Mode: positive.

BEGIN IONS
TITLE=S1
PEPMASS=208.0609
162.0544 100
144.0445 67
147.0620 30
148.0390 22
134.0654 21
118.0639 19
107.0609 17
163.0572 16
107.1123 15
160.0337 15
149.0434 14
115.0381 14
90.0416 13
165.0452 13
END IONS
The ion is C10H10NO4+. Much of the strong signal is not assigned to this ion. RT 61 s.

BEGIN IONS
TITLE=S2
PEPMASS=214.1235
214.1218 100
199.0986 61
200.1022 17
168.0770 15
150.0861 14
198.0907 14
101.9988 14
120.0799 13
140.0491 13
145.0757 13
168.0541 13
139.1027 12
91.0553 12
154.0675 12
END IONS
Tentative formulas, best first: C14H16NO+, score 0.58. Assuming C14H16NO+: assigned ions: 198.0907 C13H12NO+, 140.0491 C10H6N+, 120.0799 C8H10N+, 91.0553 C7H7+. RT 164 s.

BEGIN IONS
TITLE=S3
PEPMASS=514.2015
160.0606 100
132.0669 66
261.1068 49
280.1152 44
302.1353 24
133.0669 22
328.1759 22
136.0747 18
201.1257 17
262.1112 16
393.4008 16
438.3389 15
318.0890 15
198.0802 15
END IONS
Likely formula C22H31N3O11 ([M+H]+, ion C22H32N3O11+). Class: Carboxylic acids and derivatives. RT 168 s.
Chance of each structure for C22H31N3O11 [M+H]+: O=C(O)CN(CCN(CC(=O)O)CC(=O)O)CCN(CC(=O)O)C(COCc1ccccc1)C(=O)O: 0.46 | not listed: 0.54
Peak formulas, by exact mass: 136.0747 = C8H10NO+ | 160.0606 = C6H10NO4+ | 201.1257 = C12H15N3+• | 261.1068 = C10H17N2O6+ | 302.1353 = C12H20N3O6+ | 328.1759 = C16H26NO6+ loss of C6H6N2O5

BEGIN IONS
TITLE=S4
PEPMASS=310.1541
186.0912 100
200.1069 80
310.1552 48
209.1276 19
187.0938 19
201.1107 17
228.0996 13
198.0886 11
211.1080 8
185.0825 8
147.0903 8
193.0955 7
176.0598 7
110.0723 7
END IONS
Likely formula C18H19N3O2 ([M+H]+, ion C18H20N3O2+). Class: Indoles and derivatives. RT 182 s.
Chance of each structure for C18H19N3O2 [M+H]+: Cc1nccn1CC1CCc2c(c3cccc(O)c3n2C)C1=O: 0.27 | Cc1nccn1CC1CCc2c(c3ccc(O)cc3n2C)C1=O: 0.13 | Cc1nccn1CC1CCc2c(c3cc(O)ccc3n2C)C1=O: 0.10 | not listed: 0.50
Peak formulas, by exact mass: 186.0912 = C12H12NO+ loss of C6H8N2O | 200.1069 = C13H14NO+ loss of C5H6N2O | 310.1552 = C18H20N3O2+ precursor

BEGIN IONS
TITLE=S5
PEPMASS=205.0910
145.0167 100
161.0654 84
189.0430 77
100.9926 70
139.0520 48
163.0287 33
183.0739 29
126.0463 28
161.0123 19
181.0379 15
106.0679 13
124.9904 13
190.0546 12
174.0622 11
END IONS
Unknown. RT 190 s.

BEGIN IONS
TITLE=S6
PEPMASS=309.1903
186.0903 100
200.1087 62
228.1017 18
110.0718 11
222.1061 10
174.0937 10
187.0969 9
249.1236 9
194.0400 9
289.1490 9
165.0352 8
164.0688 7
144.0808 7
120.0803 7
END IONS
Small ions: 144.0808 C10H10N+, 120.0803 C8H10N+. RT 208 s.

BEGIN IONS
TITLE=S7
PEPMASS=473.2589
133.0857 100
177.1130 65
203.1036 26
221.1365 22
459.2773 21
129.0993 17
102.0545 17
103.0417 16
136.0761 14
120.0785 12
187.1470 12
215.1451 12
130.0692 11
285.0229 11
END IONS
Tentative composition C20H41O12+. A better scan would help confirm this. RT 223 s.

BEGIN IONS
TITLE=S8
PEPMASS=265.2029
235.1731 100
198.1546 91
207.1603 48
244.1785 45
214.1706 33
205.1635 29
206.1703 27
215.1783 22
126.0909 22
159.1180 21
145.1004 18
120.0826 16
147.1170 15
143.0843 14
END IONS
Unknown. RT 232 s.

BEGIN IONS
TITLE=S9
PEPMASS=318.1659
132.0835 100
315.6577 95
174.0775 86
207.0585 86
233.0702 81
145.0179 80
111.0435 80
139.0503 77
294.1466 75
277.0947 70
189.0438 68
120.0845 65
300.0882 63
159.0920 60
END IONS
Tentative composition C13H24N3O6+. This spectrum alone may not be enough to confirm it. Much of the strong signal is not assigned to this ion. RT 245 s.

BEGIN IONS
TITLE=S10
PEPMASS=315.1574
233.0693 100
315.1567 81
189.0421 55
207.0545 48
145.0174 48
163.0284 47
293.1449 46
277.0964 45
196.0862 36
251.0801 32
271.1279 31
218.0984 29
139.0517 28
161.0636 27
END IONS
No confident match or formula. RT 247 s.

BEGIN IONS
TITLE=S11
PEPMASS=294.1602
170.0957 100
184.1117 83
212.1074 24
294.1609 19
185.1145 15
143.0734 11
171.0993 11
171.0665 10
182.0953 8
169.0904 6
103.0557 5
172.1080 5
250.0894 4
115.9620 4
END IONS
Likely ondansetron, Cc1nccn1CC1CCc2c(c3ccccc3n2C)C1=O (C18H19N3O, [M+H]+). Class: Indoles and derivatives. RT 251 s.
Chance of each structure for C18H19N3O [M+H]+: ondansetron, Cc1nccn1CC1CCc2c(c3ccccc3n2C)C1=O: 0.80 | not listed: 0.20
Peak formulas, by exact mass: 143.0734 = C10H9N+• | 170.0957 = C12H12N+ loss of C6H8N2O | 182.0953 = C13H12N+ loss of C5H8N2O | 184.1117 = C13H14N+ loss of C5H6N2O | 212.1074 = C14H14NO+ from *CC1CCc2c(c3ccccc3n2C)C1=O | 294.1609 = C18H20N3O+ precursor

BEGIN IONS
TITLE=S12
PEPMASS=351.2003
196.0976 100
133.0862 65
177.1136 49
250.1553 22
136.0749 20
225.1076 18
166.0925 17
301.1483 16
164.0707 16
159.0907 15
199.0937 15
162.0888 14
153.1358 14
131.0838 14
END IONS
Small ions: 133.0862 C6H13O3+. RT 260 s.

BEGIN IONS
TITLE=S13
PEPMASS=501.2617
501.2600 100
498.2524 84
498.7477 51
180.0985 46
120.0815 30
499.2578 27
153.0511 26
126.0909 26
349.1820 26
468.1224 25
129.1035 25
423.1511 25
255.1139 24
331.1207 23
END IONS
Small ions: 120.0815 C8H10N+. RT 269 s.

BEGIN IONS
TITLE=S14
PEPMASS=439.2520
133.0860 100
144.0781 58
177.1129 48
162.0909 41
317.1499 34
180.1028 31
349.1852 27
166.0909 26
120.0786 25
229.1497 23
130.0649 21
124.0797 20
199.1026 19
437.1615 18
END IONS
Small ions: 130.0649 C9H8N+. RT 282 s.

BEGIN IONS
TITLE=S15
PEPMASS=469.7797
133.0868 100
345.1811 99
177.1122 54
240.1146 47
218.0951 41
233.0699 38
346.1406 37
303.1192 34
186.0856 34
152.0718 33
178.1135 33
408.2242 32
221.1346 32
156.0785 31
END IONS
Small ions: 133.0868 C6H13O3+. RT 287 s.

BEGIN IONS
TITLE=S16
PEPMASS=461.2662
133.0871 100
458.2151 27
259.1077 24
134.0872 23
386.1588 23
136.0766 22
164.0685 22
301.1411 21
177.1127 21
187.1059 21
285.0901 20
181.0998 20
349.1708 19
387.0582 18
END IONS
Small ions: 136.0766 C8H10NO+. RT 288 s.

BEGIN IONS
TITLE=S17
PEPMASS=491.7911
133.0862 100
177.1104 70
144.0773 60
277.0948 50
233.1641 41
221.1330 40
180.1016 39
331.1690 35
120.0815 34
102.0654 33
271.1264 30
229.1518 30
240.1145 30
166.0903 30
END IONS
Small ions: 120.0815 C8H10N+, 102.0654 C3H8N3O+. RT 291 s.

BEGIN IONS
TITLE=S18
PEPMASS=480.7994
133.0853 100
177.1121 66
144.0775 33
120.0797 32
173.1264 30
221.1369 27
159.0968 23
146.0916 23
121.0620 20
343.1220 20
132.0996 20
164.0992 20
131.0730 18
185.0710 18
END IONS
Small ions: 146.0916 C5H12N3O2+. RT 292 s.

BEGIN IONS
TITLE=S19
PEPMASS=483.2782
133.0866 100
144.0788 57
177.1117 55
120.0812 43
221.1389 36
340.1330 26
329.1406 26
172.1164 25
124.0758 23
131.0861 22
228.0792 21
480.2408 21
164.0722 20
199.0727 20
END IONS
Small ions: 133.0866 C6H13O3+, 131.0861 C10H11+, 120.0812 C8H10N+. RT 293 s.

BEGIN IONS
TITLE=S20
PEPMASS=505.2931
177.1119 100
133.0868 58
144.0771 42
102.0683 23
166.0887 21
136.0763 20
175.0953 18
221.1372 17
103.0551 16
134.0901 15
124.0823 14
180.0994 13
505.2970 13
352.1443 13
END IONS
Small ions: 136.0763 C8H10NO+, 133.0868 C6H13O3+, 103.0551 C8H7+. RT 296 s.

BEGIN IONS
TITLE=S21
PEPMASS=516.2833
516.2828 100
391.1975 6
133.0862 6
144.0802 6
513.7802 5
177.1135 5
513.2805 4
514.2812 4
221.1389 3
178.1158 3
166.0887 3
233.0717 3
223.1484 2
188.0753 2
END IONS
Small ions: 144.0802 C10H10N+, 133.0862 C6H13O3+. RT 296 s.

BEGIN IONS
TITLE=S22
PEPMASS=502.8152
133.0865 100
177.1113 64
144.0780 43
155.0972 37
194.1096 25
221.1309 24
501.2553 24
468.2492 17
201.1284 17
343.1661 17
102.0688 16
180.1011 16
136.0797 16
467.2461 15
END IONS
Small ions: 133.0865 C6H13O3+. RT 296 s.

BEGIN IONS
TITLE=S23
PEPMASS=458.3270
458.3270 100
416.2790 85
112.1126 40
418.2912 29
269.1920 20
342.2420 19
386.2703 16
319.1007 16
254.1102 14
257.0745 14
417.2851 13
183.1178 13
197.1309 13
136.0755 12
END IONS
Losses from the precursor: C3H6 to 416.2790. Small ions: 112.1126 C7H14N+. RT 300 s.

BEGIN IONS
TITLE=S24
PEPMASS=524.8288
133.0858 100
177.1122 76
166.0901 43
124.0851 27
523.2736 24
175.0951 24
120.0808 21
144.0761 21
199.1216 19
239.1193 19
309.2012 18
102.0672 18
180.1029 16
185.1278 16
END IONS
Small ions: 144.0761 C5H10N3O2+, 120.0808 C8H10N+. RT 301 s.

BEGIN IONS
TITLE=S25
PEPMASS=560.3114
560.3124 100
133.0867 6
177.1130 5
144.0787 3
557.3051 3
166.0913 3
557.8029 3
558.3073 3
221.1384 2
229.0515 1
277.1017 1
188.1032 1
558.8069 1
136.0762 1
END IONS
Small ions: 136.0762 C8H10NO+, 133.0867 C6H13O3+. RT 303 s.

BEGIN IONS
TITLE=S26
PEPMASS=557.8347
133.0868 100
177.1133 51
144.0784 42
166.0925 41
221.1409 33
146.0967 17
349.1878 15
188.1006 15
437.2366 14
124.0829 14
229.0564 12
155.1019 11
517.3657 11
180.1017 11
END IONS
Small ions: 146.0967 C10H12N+, 133.0868 C6H13O3+. RT 305 s.

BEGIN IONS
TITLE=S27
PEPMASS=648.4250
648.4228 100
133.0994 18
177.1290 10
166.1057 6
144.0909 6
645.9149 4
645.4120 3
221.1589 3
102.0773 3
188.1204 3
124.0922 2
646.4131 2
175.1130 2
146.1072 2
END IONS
Unassigned. RT 318 s.

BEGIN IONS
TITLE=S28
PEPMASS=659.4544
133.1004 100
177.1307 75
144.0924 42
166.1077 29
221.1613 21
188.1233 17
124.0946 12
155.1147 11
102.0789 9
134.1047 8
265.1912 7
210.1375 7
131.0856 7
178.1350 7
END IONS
Small ions: 133.1004 C10H13+, 131.0856 C10H11+. RT 320 s.

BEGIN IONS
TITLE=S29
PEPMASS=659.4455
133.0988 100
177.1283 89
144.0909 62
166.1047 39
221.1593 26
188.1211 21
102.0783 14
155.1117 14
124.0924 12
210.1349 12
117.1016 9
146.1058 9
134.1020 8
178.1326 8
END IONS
Small ions: 117.1016 C5H13N2O+. RT 322 s.

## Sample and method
Species: Homo sapiens
Acquired on: maXis
Study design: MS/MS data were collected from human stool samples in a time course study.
Material: stool
Method: maXis instrument, MS/MS
Project: Human Stool Study from Human Stool
